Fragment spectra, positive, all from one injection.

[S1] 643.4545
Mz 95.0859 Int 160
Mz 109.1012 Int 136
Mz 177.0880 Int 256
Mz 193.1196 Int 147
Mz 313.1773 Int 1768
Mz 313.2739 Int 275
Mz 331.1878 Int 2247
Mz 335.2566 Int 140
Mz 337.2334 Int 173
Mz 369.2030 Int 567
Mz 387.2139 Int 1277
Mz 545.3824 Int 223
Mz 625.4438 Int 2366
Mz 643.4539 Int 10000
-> Best ion formula, uncertain: C37H64NaO7+. RT = 492 s.
Annotated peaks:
  95.0859 C7H11+
  109.1012 C8H13+
  177.0880 C9H14NaO2+
  193.1196 C10H18NaO2+
  313.1773 C18H26NaO3+
  313.2739 C19H37O3+
  331.1878 C18H28NaO4+
  335.2566 C19H36NaO3+
  369.2030 C21H30NaO4+
  387.2139 C21H32NaO5+
  625.4438 C37H62NaO6+ (loss of H2O)
  643.4539 C37H64NaO7+ precursor

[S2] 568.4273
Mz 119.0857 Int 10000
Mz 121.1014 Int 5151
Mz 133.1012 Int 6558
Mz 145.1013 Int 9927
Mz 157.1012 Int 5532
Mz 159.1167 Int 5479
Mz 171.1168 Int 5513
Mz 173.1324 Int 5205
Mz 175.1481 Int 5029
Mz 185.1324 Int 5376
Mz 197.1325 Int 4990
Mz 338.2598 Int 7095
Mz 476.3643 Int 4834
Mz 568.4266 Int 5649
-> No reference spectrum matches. Formula candidates: C36H59NO2P+ (score 0.13, explains 100%). Fragments with one fitting formula: 173.1324 C13H17+, 171.1168 C13H15+, 159.1167 C12H15+, 157.1012 C12H13+, 145.1013 C11H13+, 133.1012 C10H13+, 121.1014 C9H13+, 119.0857 C9H11+. RT = 460 s

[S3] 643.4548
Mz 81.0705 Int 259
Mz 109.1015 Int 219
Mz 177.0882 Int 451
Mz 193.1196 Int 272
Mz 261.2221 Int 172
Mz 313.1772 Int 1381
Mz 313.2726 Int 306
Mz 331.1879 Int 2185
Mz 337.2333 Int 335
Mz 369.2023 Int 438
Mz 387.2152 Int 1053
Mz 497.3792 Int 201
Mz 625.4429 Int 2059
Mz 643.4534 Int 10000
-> Best ion formula, uncertain: C37H64NaO7+. RT = 488 s.
Annotated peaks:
  81.0705 C6H9+
  109.1015 C8H13+
  177.0882 C9H14NaO2+
  193.1196 C10H18NaO2+
  261.2221 C18H29O+
  313.1772 C18H26NaO3+
  313.2726 C19H37O3+
  331.1879 C18H28NaO4+
  369.2023 C21H30NaO4+
  387.2152 C21H32NaO5+
  497.3792 C27H54NaO6+
  625.4429 C37H62NaO6+ (loss of H2O)
  643.4534 C37H64NaO7+ precursor

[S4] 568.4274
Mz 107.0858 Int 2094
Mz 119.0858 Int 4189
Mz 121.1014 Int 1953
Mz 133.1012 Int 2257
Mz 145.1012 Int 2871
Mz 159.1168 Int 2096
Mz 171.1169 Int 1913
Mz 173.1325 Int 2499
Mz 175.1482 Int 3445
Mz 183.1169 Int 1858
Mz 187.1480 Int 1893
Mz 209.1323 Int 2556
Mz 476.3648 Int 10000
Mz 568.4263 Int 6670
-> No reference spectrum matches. Formula candidates: C36H59NO2P+ (score 0.14, explains 100%). Fragments with one fitting formula: 173.1325 C13H17+, 171.1169 C13H15+, 159.1168 C12H15+, 145.1012 C11H13+, 133.1012 C10H13+, 121.1014 C9H13+, 119.0858 C9H11+, 107.0858 C8H11+. RT = 469 s

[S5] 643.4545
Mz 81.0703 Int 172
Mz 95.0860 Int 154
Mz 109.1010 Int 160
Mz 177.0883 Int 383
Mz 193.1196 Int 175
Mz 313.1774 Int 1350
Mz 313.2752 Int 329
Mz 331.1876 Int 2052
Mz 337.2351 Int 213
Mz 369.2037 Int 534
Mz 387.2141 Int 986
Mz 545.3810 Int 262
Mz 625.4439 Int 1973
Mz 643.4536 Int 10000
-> Best ion formula, uncertain: C37H64NaO7+. RT = 490 s.
Annotated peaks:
  81.0703 C6H9+
  95.0860 C7H11+
  109.1010 C8H13+
  177.0883 C9H14NaO2+
  193.1196 C10H18NaO2+
  313.1774 C18H26NaO3+
  313.2752 C19H37O3+
  331.1876 C18H28NaO4+
  337.2351 C18H34NaO4+
  369.2037 C21H30NaO4+
  387.2141 C21H32NaO5+
  545.3810 C31H54NaO6+ (loss of C6H10O)
  625.4439 C37H62NaO6+ (loss of H2O)
  643.4536 C37H64NaO7+ precursor

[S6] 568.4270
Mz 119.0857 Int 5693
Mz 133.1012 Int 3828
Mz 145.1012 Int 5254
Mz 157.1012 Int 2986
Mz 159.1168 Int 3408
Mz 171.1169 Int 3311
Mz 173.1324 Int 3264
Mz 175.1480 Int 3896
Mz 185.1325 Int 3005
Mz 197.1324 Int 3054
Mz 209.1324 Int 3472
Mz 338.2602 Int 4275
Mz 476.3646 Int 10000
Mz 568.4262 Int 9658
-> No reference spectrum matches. Formula candidates: C36H59NO2P+ (score 0.12, explains 100%). Fragments with one fitting formula: 173.1324 C13H17+, 171.1169 C13H15+, 159.1168 C12H15+, 157.1012 C12H13+, 145.1012 C11H13+, 133.1012 C10H13+, 119.0857 C9H11+. RT = 462 s

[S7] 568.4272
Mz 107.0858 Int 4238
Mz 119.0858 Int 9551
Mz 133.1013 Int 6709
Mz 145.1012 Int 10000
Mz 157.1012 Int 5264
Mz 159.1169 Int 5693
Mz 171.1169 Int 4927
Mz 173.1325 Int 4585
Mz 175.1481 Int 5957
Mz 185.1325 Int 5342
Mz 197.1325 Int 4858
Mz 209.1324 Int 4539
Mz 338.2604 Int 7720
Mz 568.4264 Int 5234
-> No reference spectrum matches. Formula candidates: C36H59NO2P+ (score 0.12, explains 100%). Fragments with one fitting formula: 173.1325 C13H17+, 171.1169 C13H15+, 159.1169 C12H15+, 157.1012 C12H13+, 145.1012 C11H13+, 133.1013 C10H13+, 119.0858 C9H11+, 107.0858 C8H11+. RT = 458 s

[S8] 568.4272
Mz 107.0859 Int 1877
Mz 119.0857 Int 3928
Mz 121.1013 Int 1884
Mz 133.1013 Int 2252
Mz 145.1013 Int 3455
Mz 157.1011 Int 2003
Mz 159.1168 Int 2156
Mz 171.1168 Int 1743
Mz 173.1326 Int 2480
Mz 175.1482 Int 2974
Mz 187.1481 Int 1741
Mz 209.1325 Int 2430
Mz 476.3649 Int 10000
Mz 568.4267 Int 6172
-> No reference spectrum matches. Formula candidates: C36H59NO2P+ (score 0.13, explains 100%). Fragments with one fitting formula: 173.1326 C13H17+, 171.1168 C13H15+, 159.1168 C12H15+, 157.1011 C12H13+, 145.1013 C11H13+, 133.1013 C10H13+, 121.1013 C9H13+, 119.0857 C9H11+, 107.0859 C8H11+. RT = 467 s

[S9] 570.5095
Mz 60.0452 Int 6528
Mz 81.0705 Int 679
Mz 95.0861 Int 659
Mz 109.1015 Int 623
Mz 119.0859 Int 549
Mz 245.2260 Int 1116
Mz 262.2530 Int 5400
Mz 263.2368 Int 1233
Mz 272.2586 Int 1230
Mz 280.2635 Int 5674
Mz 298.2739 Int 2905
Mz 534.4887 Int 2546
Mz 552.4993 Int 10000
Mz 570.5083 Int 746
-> Likely formula C34H67NO5 ([M+H]+, ion C34H68NO5+). (p = 1.00). RT = 503 s.
Annotated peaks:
  60.0452 C2H6NO+
  81.0705 C6H9+
  95.0861 C7H11+
  109.1015 C8H13+
  119.0859 C9H11+
  245.2260 C18H29+
  262.2530 C18H32N+
  263.2368 C18H31O+
  272.2586 C16H34NO2+
  280.2635 C18H34NO+
  298.2739 C18H36NO2+
  534.4887 C34H64NO3+ (loss of 2 H2O)
  552.4993 C34H66NO4+ (loss of H2O)
  570.5083 C34H68NO5+ precursor

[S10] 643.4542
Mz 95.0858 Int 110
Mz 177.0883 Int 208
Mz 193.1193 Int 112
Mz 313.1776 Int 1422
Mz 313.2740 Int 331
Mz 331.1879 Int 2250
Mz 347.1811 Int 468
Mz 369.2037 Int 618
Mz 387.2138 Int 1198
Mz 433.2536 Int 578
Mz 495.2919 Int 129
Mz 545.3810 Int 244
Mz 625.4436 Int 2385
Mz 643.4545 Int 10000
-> Best ion formula, uncertain: C37H64NaO7+. RT = 500 s.
Annotated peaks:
  95.0858 C7H11+
  177.0883 C9H14NaO2+
  193.1193 C10H18NaO2+
  313.1776 C18H26NaO3+
  313.2740 C19H37O3+
  331.1879 C18H28NaO4+
  369.2037 C21H30NaO4+
  387.2138 C21H32NaO5+
  545.3810 C31H54NaO6+ (loss of C6H10O)
  625.4436 C37H62NaO6+ (loss of H2O)
  643.4545 C37H64NaO7+ precursor

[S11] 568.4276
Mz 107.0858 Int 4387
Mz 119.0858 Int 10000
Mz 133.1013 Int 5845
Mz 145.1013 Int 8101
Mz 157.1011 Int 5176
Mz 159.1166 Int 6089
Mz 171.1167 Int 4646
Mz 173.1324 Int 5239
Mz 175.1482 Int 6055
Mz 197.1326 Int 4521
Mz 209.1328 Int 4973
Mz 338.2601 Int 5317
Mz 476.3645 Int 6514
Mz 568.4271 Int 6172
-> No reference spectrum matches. Formula candidates: C36H59NO2P+ (score 0.14, explains 100%). Fragments with one fitting formula: 173.1324 C13H17+, 171.1167 C13H15+, 159.1166 C12H15+, 157.1011 C12H13+, 145.1013 C11H13+, 133.1013 C10H13+, 119.0858 C9H11+, 107.0858 C8H11+. RT = 475 s

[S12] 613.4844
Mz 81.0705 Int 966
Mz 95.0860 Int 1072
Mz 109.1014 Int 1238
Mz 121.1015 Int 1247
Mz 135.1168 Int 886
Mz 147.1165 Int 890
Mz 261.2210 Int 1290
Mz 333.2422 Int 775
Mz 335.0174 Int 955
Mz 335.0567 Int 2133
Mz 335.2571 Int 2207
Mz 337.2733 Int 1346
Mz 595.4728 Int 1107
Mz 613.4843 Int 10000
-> Likely formula C39H64O5 ([M+H]+, ion C39H65O5+). Class: Glycerolipids. (p = 0.85). RT = 510 s.
Annotated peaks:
  81.0705 C6H9+
  95.0860 C7H11+
  109.1014 C8H13+
  121.1015 C9H13+
  135.1168 C10H15+
  147.1165 C11H15+
  261.2210 C18H29O+
  333.2422 C21H33O3+
  335.2571 C21H35O3+
  337.2733 C21H37O3+
  595.4728 C39H63O4+ (loss of H2O)
  613.4843 C39H65O5+ precursor

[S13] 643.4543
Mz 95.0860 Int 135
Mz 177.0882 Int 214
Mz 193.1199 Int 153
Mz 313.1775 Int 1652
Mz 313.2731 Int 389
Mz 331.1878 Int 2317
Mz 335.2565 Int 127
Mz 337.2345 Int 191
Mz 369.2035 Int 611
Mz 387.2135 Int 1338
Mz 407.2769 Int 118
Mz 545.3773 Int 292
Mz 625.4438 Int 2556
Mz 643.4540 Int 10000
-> Best ion formula, uncertain: C37H64NaO7+. RT = 493 s.
Annotated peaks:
  95.0860 C7H11+
  177.0882 C9H14NaO2+
  193.1199 C10H18NaO2+
  313.1775 C18H26NaO3+
  313.2731 C19H37O3+
  331.1878 C18H28NaO4+
  335.2565 C19H36NaO3+
  337.2345 C18H34NaO4+
  369.2035 C21H30NaO4+
  387.2135 C21H32NaO5+
  407.2769 C22H40NaO5+
  625.4438 C37H62NaO6+ (loss of H2O)
  643.4540 C37H64NaO7+ precursor

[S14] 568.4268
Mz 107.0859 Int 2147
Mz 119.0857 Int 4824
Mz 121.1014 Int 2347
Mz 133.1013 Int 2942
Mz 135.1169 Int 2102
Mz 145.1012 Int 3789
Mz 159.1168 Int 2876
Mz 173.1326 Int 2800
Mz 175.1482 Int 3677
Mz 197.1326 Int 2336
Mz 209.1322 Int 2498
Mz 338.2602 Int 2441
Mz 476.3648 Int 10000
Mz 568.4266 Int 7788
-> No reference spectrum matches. Formula candidates: C38H54N3O+ (score 0.11, explains 100%). Fragments with one fitting formula: 173.1326 C13H17+, 159.1168 C12H15+, 145.1012 C11H13+, 135.1169 C10H15+, 133.1013 C10H13+, 121.1014 C9H13+, 119.0857 C9H11+, 107.0859 C8H11+. RT = 463 s

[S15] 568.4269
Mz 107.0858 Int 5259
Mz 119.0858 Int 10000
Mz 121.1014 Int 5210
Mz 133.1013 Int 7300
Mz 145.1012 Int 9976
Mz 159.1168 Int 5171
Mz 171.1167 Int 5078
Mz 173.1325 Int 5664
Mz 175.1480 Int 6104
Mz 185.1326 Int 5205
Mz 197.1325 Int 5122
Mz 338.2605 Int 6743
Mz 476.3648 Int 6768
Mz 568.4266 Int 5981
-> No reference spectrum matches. Formula candidates: C36H59NO2P+ (score 0.11, explains 100%). Fragments with one fitting formula: 173.1325 C13H17+, 171.1167 C13H15+, 159.1168 C12H15+, 145.1012 C11H13+, 133.1013 C10H13+, 121.1014 C9H13+, 119.0858 C9H11+, 107.0858 C8H11+. RT = 461 s

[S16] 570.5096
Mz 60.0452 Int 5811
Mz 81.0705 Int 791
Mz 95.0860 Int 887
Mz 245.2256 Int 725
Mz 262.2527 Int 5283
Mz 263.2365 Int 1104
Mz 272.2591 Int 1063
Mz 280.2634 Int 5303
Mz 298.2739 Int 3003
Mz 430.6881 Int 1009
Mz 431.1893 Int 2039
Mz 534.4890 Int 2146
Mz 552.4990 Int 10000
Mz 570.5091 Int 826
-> Likely formula C34H67NO5 ([M+H]+, ion C34H68NO5+). (p = 0.99). RT = 506 s.
Annotated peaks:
  60.0452 C2H6NO+
  81.0705 C6H9+
  95.0860 C7H11+
  245.2256 C18H29+
  262.2527 C18H32N+
  263.2365 C18H31O+
  272.2591 C16H34NO2+
  280.2634 C18H34NO+
  298.2739 C18H36NO2+
  534.4890 C34H64NO3+ (loss of 2 H2O)
  552.4990 C34H66NO4+ (loss of H2O)
  570.5091 C34H68NO5+ precursor

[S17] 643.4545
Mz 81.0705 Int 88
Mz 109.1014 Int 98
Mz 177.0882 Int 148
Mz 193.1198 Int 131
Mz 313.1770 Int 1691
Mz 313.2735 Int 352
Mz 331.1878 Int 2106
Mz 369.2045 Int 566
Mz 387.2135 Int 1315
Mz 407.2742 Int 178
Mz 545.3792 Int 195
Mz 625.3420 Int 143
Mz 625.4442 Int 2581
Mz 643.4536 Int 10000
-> Best ion formula, uncertain: C37H64NaO7+. RT = 501 s.
Annotated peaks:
  177.0882 C9H14NaO2+
  193.1198 C10H18NaO2+
  313.1770 C18H26NaO3+
  313.2735 C19H37O3+
  331.1878 C18H28NaO4+
  369.2045 C21H30NaO4+
  387.2135 C21H32NaO5+
  545.3792 C31H54NaO6+ (loss of C6H10O)
  625.4442 C37H62NaO6+ (loss of H2O)
  643.4536 C37H64NaO7+ precursor

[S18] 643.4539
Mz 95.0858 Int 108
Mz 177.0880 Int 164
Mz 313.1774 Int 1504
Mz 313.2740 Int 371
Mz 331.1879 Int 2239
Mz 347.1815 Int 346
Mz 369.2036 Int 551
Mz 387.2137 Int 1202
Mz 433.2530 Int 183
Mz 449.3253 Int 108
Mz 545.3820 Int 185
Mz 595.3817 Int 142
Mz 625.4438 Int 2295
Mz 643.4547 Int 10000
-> Best ion formula, uncertain: C37H64NaO7+. RT = 498 s.
Annotated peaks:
  95.0858 C7H11+
  177.0880 C9H14NaO2+
  313.1774 C18H26NaO3+
  313.2740 C19H37O3+
  331.1879 C18H28NaO4+
  369.2036 C21H30NaO4+
  387.2137 C21H32NaO5+
  625.4438 C37H62NaO6+ (loss of H2O)
  643.4547 C37H64NaO7+ precursor

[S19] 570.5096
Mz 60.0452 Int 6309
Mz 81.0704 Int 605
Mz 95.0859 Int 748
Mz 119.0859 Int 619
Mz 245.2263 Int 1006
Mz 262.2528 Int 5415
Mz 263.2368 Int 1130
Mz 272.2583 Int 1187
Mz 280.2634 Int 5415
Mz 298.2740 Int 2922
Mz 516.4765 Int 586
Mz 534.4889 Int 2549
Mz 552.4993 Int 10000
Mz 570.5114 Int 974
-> Likely formula C34H67NO5 ([M+H]+, ion C34H68NO5+). (p = 1.00). RT = 505 s.
Annotated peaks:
  60.0452 C2H6NO+
  81.0704 C6H9+
  95.0859 C7H11+
  119.0859 C9H11+
  245.2263 C18H29+
  262.2528 C18H32N+
  263.2368 C18H31O+
  272.2583 C16H34NO2+
  280.2634 C18H34NO+
  298.2740 C18H36NO2+
  516.4765 C34H62NO2+ (loss of 3 H2O)
  534.4889 C34H64NO3+ (loss of 2 H2O)
  552.4993 C34H66NO4+ (loss of H2O)
  570.5114 C34H68NO5+ precursor

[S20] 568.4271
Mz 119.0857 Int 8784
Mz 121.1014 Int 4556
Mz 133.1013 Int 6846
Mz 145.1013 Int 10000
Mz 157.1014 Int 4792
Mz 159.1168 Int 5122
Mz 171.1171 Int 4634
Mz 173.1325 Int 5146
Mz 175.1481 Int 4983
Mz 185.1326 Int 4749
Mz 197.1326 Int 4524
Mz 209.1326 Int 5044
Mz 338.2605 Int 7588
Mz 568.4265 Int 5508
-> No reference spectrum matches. Formula candidates: C36H59NO2P+ (score 0.12, explains 100%). Fragments with one fitting formula: 173.1325 C13H17+, 171.1171 C13H15+, 159.1168 C12H15+, 157.1014 C12H13+, 145.1013 C11H13+, 133.1013 C10H13+, 121.1014 C9H13+, 119.0857 C9H11+. RT = 457 s

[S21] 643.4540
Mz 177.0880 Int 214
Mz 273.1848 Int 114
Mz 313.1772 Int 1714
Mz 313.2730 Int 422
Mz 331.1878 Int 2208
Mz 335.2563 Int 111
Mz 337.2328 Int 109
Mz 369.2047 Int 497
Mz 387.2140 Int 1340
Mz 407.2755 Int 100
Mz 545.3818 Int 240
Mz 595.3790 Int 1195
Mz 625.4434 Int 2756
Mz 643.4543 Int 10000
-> Best ion formula, uncertain: C37H64NaO7+. RT = 497 s.
Annotated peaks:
  177.0880 C9H14NaO2+
  273.1848 C18H25O2+
  313.1772 C18H26NaO3+
  313.2730 C19H37O3+
  331.1878 C18H28NaO4+
  335.2563 C19H36NaO3+
  369.2047 C21H30NaO4+
  387.2140 C21H32NaO5+
  625.4434 C37H62NaO6+ (loss of H2O)
  643.4543 C37H64NaO7+ precursor

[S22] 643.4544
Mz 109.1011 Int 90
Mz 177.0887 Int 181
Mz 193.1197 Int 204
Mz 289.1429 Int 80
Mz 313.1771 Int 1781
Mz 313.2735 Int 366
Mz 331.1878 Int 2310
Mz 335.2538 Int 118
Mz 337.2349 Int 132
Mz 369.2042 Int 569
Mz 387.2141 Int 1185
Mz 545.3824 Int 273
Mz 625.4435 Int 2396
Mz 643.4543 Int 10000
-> Best ion formula, uncertain: C37H64NaO7+. RT = 495 s.
Annotated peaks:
  177.0887 C9H14NaO2+
  193.1197 C10H18NaO2+
  313.1771 C18H26NaO3+
  313.2735 C19H37O3+
  331.1878 C18H28NaO4+
  337.2349 C18H34NaO4+
  369.2042 C21H30NaO4+
  387.2141 C21H32NaO5+
  625.4435 C37H62NaO6+ (loss of H2O)
  643.4543 C37H64NaO7+ precursor

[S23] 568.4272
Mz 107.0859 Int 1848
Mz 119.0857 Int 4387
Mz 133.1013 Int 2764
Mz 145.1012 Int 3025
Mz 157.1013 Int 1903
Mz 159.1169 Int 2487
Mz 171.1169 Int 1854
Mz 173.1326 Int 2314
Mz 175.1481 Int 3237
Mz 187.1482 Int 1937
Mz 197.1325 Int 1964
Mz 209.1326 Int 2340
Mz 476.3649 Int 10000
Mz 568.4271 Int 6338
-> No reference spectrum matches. Formula candidates: C36H59NO2P+ (score 0.13, explains 100%). Fragments with one fitting formula: 173.1326 C13H17+, 171.1169 C13H15+, 159.1169 C12H15+, 157.1013 C12H13+, 145.1012 C11H13+, 133.1013 C10H13+, 119.0857 C9H11+, 107.0859 C8H11+. RT = 470 s

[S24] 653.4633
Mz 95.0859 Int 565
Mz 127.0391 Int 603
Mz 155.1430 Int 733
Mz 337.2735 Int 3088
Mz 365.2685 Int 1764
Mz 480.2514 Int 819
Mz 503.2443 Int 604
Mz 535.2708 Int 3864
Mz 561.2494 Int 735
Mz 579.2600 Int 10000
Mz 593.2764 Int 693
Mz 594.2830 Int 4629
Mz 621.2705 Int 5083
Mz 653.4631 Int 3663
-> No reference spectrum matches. Formula: undetermined. Fragments with one fitting formula: 127.0391 C6H7O3+, 95.0859 C7H11+. RT = 495 s

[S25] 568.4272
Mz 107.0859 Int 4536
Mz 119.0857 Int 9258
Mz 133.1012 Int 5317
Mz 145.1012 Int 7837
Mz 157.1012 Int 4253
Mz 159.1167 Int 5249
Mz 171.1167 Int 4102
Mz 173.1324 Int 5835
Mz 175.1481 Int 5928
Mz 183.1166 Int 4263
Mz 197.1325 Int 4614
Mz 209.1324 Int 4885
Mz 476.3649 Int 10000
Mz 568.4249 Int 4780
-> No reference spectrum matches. Formula candidates: C36H59NO2P+ (score 0.13, explains 100%). Fragments with one fitting formula: 173.1324 C13H17+, 171.1167 C13H15+, 159.1167 C12H15+, 157.1012 C12H13+, 145.1012 C11H13+, 133.1012 C10H13+, 119.0857 C9H11+, 107.0859 C8H11+. RT = 471 s

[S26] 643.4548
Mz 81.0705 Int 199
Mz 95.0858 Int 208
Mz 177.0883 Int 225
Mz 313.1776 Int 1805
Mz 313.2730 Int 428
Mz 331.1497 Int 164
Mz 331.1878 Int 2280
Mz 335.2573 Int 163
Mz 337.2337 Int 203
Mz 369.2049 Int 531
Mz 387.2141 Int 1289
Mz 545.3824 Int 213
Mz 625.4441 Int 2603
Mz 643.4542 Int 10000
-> Best ion formula, uncertain: C37H64NaO7+. RT = 491 s.
Annotated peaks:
  81.0705 C6H9+
  95.0858 C7H11+
  177.0883 C9H14NaO2+
  313.1776 C18H26NaO3+
  313.2730 C19H37O3+
  331.1878 C18H28NaO4+
  337.2337 C18H34NaO4+
  369.2049 C21H30NaO4+
  387.2141 C21H32NaO5+
  625.4441 C37H62NaO6+ (loss of H2O)
  643.4542 C37H64NaO7+ precursor

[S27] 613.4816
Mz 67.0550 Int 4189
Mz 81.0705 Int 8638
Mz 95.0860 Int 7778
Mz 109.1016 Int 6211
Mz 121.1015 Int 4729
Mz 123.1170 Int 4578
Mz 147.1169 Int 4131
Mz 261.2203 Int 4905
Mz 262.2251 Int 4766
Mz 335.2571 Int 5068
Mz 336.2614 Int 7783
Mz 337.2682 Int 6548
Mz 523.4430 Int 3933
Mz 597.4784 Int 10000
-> The ion is C39H65O5+. (p = 0.93). RT = 464 s.
Annotated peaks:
  67.0550 C5H7+
  81.0705 C6H9+
  95.0860 C7H11+
  109.1016 C8H13+
  121.1015 C9H13+
  123.1170 C9H15+
  147.1169 C11H15+
  261.2203 C18H29O+
  335.2571 C21H35O3+

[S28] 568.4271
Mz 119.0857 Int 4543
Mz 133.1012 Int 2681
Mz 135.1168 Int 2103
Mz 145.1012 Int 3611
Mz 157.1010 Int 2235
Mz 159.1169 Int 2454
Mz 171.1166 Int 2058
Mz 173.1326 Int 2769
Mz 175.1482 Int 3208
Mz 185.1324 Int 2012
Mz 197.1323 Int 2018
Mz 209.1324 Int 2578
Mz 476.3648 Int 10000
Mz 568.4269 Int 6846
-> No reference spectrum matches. Formula candidates: C36H59NO2P+ (score 0.12, explains 100%). Fragments with one fitting formula: 173.1326 C13H17+, 171.1166 C13H15+, 159.1169 C12H15+, 157.1010 C12H13+, 145.1012 C11H13+, 135.1168 C10H15+, 133.1012 C10H13+, 119.0857 C9H11+. RT = 465 s

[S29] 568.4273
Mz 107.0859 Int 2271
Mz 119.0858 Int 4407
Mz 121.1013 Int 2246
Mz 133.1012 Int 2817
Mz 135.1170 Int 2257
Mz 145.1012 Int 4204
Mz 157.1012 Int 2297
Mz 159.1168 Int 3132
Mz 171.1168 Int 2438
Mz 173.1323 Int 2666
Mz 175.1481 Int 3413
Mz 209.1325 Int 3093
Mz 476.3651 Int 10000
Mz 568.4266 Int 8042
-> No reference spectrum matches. Formula candidates: C36H59NO2P+ (score 0.14, explains 100%). Fragments with one fitting formula: 173.1323 C13H17+, 171.1168 C13H15+, 159.1168 C12H15+, 157.1012 C12H13+, 145.1012 C11H13+, 135.1170 C10H15+, 133.1012 C10H13+, 121.1013 C9H13+, 119.0858 C9H11+, 107.0859 C8H11+. RT = 472 s

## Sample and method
Source: Chrysanthemum
Mass spectrometer: Orbitrap Fusion
Material: flower
Setting: botanical garden, adult live plants
Project: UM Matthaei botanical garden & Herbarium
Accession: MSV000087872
